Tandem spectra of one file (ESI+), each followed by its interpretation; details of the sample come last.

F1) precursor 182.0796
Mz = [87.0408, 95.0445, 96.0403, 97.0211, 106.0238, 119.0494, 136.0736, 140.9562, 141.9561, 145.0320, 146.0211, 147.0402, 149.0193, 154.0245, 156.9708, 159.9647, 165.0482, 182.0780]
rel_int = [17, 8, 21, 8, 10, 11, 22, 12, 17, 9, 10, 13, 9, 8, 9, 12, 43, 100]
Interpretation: Precursor loses CH2O2 to 136.0736. Retention 0.3 min.

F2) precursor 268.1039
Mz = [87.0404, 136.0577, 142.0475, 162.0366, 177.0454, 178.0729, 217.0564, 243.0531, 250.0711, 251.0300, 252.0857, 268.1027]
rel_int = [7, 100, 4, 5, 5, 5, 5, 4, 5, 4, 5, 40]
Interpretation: Best ion formula, uncertain: C10H14N5O4+. (p = 0.63). Retention 0.4 min.

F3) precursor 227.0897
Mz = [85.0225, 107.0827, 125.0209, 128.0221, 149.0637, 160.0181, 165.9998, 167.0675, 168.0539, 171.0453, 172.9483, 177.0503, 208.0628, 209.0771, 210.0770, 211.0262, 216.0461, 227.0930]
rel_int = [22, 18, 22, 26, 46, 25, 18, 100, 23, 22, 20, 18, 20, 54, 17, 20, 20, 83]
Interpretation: Best ion formula, uncertain: C11H15O5+. A better scan would help confirm this. Some main peaks are unassigned, so the spectrum may be mixed. Retention 0.4 min.

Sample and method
Organism or sample type: Homo sapiens
Acquired on: maXis
Sample: clinical group: healthy; material: skin
Project: DrugMetabolism
Keywords: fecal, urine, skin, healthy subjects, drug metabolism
